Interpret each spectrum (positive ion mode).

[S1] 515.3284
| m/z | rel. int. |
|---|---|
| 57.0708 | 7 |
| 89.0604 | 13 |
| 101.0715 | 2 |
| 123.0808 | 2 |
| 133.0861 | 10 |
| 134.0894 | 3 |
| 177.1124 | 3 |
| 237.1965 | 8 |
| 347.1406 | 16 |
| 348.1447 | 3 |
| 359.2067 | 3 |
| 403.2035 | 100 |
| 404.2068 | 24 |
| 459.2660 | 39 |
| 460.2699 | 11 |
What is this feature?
Mass differences fit C4H8 to 459.2660. C31H48O4P+; most likely C31H47O4P as [M+H]+. No structure assigned. Confidence 0.81. RT = 19.0 min

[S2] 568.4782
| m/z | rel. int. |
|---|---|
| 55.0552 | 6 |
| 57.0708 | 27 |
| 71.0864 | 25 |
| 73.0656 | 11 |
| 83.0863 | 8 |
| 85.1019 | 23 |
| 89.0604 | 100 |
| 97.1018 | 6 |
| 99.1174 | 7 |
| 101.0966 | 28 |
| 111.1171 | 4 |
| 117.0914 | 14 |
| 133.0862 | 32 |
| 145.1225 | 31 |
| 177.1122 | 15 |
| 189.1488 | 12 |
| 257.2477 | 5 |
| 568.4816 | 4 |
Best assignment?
Fragments: 145.1225 C8H17O2+, 101.0966 C6H13O+, 57.0708 C4H9+. [M+NH4]+ of C30H62O8; a weak lead is CCCCCCCCCCCCOCCOCCOCCOCCOCCOCCOCCOCCCC or something close to it. Likely class: Organooxygen compounds. Confidence 0.60. RT = 19.0 min.
Structure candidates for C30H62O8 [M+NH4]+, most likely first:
- CCCCCCCCCCCCOCCOCCOCCOCCOCCOCCOCCOCCCC 60%
- none of these 40%

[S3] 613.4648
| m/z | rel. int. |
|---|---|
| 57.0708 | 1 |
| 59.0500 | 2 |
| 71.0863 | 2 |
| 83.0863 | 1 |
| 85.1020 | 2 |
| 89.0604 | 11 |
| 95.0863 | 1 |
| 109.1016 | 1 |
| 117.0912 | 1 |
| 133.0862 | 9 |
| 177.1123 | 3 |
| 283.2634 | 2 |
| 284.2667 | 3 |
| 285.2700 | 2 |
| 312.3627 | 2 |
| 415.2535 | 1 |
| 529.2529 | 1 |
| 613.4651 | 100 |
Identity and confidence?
Small ions: 89.0604 C4H9O2+, 85.1020 C6H13+, 71.0863 C5H11+. Often a marker: 89.0604 (polyethylene glycol unit); isomers are possible. RT = 19.0 min

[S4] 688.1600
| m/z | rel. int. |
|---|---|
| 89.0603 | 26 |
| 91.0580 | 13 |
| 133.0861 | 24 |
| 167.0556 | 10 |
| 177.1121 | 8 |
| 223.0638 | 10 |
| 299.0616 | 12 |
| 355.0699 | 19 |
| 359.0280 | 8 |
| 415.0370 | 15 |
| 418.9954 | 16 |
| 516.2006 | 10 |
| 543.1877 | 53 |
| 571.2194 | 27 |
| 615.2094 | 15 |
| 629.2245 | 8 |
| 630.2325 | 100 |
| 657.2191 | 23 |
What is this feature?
Likely siloxane background ion. A better scan would help confirm this. Confidence 0.89. RT = 19.1 min

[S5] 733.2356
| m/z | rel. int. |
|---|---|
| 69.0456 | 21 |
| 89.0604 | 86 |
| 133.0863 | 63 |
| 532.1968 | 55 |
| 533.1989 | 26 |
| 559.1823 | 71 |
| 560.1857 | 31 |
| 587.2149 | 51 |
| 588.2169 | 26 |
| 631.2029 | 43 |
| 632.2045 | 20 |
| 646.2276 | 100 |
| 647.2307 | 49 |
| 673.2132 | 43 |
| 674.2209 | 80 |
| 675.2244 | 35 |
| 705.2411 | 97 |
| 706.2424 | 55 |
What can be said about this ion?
Mass differences fit CO to 705.2411. Small ions: 89.0604 C4H9O2+, 69.0456 C3H5N2+. Often a marker: 89.0604 (polyethylene glycol unit); isomers are possible. RT = 19.1 min

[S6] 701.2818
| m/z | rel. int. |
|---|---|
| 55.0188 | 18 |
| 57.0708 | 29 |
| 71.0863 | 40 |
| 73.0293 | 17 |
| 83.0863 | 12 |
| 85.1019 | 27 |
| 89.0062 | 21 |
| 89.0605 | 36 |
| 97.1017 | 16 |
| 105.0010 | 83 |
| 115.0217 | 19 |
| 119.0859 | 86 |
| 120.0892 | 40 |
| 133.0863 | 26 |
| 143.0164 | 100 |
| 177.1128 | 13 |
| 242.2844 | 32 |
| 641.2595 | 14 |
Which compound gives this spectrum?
Small ions: 119.0859 C9H11+, 89.0605 C4H9O2+, 71.0863 C5H11+. Often a marker: 89.0605 (polyethylene glycol unit); isomers are possible. RT = 19.1 min

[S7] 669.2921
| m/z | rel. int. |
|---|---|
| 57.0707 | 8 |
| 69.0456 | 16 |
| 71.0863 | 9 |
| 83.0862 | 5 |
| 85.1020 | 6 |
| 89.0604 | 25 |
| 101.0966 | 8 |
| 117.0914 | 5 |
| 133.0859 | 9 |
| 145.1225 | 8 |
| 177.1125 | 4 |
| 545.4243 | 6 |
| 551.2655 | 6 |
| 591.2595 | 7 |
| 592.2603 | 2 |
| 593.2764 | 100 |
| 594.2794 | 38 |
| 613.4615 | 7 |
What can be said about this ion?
Fragment formulas: 145.1225 C8H17O2+, 101.0966 C6H13O+, 71.0863 C5H11+, 69.0456 C3H5N2+. Tentative composition C37H41N4O8+. RT = 19.1 min

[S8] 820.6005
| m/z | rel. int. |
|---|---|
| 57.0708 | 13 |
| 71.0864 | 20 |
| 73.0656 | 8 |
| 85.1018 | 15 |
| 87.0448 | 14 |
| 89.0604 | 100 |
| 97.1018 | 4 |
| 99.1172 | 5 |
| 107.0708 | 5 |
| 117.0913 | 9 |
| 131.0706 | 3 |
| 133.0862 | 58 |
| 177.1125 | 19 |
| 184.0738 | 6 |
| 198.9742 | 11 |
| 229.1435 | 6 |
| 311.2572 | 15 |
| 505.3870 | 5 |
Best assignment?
Assigned ions: 133.0862 C6H13O3+, 89.0604 C4H9O2+, 71.0864 C5H11+. C40H86NO15+; most likely C40H82O15 as [M+NH4]+. No structure assigned. Confidence 0.86. RT = 19.2 min.
Structure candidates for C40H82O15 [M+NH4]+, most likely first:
- CCCCCCCCCCCCOCCOCCOCCOCCOCCOCCOCCOCCOCCOCCOCCOCCOCCOCCO 30%
- none of these 70%

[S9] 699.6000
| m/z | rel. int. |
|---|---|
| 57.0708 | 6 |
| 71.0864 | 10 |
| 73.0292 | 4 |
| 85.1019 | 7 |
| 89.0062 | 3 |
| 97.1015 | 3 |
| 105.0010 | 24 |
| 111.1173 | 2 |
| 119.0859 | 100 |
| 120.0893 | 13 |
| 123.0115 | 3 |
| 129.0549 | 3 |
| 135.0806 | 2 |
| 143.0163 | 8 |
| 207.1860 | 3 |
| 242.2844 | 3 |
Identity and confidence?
Main product ions: 119.0859 C9H11+, 105.0010 C3H5O2S+, 71.0864 C5H11+. Tentative composition C42H83O5S+. Confidence 0.52. RT = 19.2 min.
Structure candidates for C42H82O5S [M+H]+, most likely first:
- octadecyl 3-(3-octadecoxy-3-oxopropyl)sulfinylpropanoate, CCCCCCCCCCCCCCCCCCOC(=O)CCS(=O)CCC(=O)OCCCCCCCCCCCCCCCCCC 15%
- CCCCCCCCCCCCCCCCCCOC(=O)CCSCCC(=O)OCCCCCCCCCCCCCCCCCCO (in silico) 5%
- none of these 80%

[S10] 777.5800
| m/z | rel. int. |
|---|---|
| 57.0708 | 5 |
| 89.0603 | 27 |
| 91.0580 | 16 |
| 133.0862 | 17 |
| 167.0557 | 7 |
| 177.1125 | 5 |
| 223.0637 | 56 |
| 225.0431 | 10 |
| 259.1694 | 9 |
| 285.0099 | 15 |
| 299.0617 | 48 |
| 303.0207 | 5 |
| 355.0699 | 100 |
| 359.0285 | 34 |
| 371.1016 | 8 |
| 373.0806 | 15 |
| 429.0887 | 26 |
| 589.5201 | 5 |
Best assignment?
Tentative composition C38H82NO14+. The selected precursor is its M+1 isotope peak. RT = 19.3 min

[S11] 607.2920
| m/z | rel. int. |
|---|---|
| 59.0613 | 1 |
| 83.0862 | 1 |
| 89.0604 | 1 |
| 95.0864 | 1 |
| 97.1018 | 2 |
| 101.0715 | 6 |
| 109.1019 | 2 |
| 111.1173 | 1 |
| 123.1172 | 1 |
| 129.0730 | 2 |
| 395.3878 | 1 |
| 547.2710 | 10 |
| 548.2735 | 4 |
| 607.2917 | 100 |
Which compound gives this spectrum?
Mass differences fit C2H4O2 to 547.2710. Small ions: 109.1019 C8H13+, 101.0715 C4H9N2O+, 97.1018 C7H13+. RT = 19.3 min

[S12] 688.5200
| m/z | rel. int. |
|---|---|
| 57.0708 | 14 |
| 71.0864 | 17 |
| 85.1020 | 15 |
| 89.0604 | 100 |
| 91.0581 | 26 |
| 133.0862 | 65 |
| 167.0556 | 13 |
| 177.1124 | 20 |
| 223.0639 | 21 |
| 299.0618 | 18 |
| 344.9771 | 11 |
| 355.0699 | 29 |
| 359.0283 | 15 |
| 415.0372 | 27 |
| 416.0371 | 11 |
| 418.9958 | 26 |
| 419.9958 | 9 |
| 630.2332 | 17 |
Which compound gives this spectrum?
Peaks explained: 177.1124 C8H17O4+, 133.0862 C6H13O3+, 89.0604 C4H9O2+, 71.0864 C5H11+. Tentative composition C34H74NO12+. Confidence 0.65. RT = 19.3 min.
Structure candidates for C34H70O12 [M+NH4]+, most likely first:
- CCCCCCCCCCCCOCCOCCOCCOCCOCCOCCOCCOCCOCCOCCOCCO 15%
- none of these 85%

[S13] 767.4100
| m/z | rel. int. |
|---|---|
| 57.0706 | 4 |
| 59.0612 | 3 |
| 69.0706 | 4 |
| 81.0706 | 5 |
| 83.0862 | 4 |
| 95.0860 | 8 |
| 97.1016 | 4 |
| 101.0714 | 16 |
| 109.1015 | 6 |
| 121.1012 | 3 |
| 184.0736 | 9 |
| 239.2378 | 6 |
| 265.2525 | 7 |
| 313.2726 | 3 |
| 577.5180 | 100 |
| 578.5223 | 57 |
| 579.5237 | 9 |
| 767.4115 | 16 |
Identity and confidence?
Small ions: 109.1015 C8H13+, 101.0714 C4H9N2O+, 95.0860 C7H11+. RT = 19.3 min

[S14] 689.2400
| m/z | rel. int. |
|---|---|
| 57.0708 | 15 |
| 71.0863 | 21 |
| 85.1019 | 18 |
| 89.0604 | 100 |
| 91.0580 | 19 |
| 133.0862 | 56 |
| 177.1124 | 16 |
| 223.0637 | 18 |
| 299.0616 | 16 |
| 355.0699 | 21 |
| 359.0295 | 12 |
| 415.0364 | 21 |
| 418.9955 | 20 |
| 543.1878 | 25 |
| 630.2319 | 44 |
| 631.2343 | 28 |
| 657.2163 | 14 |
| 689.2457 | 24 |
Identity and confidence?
Mass differences fit CH4O to 657.2163. Small ions: 89.0604 C4H9O2+, 85.1019 C6H13+, 71.0863 C5H11+. Often a marker: 89.0604 (polyethylene glycol unit); isomers are possible. RT = 19.3 min

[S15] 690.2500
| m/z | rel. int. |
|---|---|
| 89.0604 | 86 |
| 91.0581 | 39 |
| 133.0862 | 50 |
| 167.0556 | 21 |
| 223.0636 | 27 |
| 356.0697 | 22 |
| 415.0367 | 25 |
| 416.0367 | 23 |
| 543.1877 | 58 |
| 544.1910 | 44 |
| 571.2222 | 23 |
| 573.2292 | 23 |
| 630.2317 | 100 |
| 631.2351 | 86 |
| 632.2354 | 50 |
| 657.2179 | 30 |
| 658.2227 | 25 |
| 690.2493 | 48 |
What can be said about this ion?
Mass differences fit C2H4O2 to 630.2317. Small ions: 89.0604 C4H9O2+. Often a marker: 89.0604 (polyethylene glycol unit); isomers are possible. RT = 19.3 min

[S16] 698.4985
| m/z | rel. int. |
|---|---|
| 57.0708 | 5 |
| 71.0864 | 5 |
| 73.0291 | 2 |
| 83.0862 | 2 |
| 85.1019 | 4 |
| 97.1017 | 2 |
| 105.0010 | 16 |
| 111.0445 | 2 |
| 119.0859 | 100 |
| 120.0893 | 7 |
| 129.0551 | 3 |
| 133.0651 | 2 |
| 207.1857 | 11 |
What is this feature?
Small ions: 119.0859 C9H11+, 71.0864 C5H11+. RT = 19.3 min

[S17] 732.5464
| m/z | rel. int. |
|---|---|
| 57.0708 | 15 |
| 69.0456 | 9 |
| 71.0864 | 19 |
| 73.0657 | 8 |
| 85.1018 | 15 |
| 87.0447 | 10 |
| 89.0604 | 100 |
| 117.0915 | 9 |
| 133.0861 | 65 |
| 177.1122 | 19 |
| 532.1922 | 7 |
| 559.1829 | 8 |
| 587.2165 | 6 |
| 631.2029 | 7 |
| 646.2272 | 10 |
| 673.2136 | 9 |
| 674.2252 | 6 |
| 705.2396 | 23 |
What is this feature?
Fragments: 177.1122 C8H17O4+, 133.0861 C6H13O3+, 89.0604 C4H9O2+, 85.1018 C6H13+, 71.0864 C5H11+, 57.0708 C4H9+. C36H78NO13+; most likely C36H74O13 as [M+NH4]+. No structure assigned. Confidence 0.83. RT = 19.4 min.
Structure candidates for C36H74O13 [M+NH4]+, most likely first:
- CCCCCCCCCCCCOCCOCCOCCOCCOCCOCCOCCOCCOCCOCCOCCOCCO 44%
- CCCCCCCCOCCOCCOCCOCCOCCOCCOCCOCCOCCOCCOCCOCCOCCCC 4%
- CCCCCCCOCCOCCOCCOCCOCCOCCOCCOCCOCCOCCOCCOCCOCCCCC 4%
- CCCCCCOCCOCCOCCOCCOCCOCCOCCOCCOCCOCCOCCOCCOCCCCCC 3%
- none of these 45%

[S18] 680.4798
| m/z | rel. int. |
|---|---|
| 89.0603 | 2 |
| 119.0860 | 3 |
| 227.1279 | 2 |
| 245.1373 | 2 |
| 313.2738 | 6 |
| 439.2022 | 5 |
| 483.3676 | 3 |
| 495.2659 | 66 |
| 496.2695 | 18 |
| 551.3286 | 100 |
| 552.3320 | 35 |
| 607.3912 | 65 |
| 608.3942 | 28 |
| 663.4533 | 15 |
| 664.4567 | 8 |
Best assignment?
Mass differences fit NH3 to 663.4533. Peaks explained: 663.4533 C42H64O4P+, 607.3912 C38H56O4P+, 551.3286 C34H48O4P+, 495.2659 C30H40O4P+. [M+NH4]+ of C42H63O4P, probably Tris(2,4-di-tert-butylphenyl)phosphate, CC(C)(C)c1ccc(OP(=O)(Oc2ccc(C(C)(C)C)cc2C(C)(C)C)Oc2ccc(C(C)(C)C)cc2C(C)(C)C)c(C(C)(C)C)c1. Likely class: Organic phosphoric acids and derivatives. Confidence 0.79. RT = 19.4 min.
Structure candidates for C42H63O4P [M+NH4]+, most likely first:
- Tris(2,4-di-tert-butylphenyl)phosphate, CC(C)(C)c1ccc(OP(=O)(Oc2ccc(C(C)(C)C)cc2C(C)(C)C)Oc2ccc(C(C)(C)C)cc2C(C)(C)C)c(C(C)(C)C)c1 79%
- none of these 21%

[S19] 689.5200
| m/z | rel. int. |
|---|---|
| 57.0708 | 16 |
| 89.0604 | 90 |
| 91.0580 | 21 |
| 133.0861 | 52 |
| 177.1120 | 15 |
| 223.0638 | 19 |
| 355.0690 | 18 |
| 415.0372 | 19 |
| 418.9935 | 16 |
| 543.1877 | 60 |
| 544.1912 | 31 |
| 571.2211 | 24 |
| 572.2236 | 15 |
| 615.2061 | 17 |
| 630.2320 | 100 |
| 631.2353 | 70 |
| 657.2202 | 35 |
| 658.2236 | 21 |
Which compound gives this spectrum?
Small ions: 89.0604 C4H9O2+, 57.0708 C4H9+. Often a marker: 89.0604 (polyethylene glycol unit); isomers are possible. RT = 19.4 min

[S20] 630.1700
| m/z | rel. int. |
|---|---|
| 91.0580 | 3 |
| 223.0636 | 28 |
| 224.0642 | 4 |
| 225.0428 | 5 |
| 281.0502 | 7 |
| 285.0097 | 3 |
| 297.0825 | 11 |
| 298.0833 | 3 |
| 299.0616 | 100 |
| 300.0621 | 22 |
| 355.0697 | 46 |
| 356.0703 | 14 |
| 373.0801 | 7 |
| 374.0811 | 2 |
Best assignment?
Likely siloxane background ion. Confidence 0.95. RT = 19.4 min

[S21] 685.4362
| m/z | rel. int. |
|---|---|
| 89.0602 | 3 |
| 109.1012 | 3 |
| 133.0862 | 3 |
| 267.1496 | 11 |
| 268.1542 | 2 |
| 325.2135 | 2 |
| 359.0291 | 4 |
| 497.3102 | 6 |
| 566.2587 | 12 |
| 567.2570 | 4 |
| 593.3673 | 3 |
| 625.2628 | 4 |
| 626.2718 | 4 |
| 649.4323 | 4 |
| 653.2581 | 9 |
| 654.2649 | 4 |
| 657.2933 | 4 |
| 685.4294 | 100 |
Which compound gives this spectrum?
Small ions: 109.1012 C8H13+, 89.0602 C4H9O2+. Often a marker: 89.0602 (polyethylene glycol unit); isomers are possible. RT = 19.4 min

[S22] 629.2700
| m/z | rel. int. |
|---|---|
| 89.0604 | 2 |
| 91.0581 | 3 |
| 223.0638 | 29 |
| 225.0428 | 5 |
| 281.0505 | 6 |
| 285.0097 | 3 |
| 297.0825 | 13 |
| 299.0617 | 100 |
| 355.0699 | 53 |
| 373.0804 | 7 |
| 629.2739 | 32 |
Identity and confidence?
Likely siloxane background ion. Confidence 0.95. RT = 19.4 min

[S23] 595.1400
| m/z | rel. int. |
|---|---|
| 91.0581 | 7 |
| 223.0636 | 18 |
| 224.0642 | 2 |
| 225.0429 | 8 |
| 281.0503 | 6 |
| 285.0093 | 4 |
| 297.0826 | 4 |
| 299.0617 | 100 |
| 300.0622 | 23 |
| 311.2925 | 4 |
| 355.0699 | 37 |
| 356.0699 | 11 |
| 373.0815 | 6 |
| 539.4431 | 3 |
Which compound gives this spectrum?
Likely siloxane background ion. Confidence 0.95. RT = 19.4 min

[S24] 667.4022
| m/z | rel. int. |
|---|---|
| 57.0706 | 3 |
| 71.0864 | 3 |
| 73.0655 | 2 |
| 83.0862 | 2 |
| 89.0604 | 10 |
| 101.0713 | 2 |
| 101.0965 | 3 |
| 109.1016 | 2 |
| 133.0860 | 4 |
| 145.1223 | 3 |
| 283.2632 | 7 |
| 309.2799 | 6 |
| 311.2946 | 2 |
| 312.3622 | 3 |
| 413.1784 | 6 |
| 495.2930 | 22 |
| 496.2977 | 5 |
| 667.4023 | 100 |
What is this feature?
Small ions: 89.0604 C4H9O2+, 71.0864 C5H11+, 57.0706 C4H9+. Often a marker: 89.0604 (polyethylene glycol unit); isomers are possible. RT = 19.4 min

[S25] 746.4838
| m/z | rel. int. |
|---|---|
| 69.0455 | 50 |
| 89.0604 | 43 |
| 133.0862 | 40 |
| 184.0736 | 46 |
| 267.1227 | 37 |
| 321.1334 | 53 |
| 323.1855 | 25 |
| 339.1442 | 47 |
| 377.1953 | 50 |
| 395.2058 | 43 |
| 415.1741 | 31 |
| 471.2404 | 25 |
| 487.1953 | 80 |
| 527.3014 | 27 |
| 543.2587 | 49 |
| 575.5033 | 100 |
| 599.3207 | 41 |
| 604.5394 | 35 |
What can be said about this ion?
Small ions: 89.0604 C4H9O2+, 69.0455 C3H5N2+. Often a marker: 89.0604 (polyethylene glycol unit); isomers are possible. RT = 19.4 min

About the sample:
Organism: Nostoc punctiforme
MS platform: Q Exactive
Study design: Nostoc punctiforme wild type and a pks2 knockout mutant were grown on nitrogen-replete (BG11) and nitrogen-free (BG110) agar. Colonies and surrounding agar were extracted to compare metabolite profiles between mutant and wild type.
Preparation in this study: Colonies and surrounding agar extracted; analysed by UPLC-MS on a Q Exactive.
Strain: ATCC 29133 (PCC 73102)
Extract: colony and surrounding agar
Genotype: wild type
Project: Nostoc punctiforme ATCC 29133
Repository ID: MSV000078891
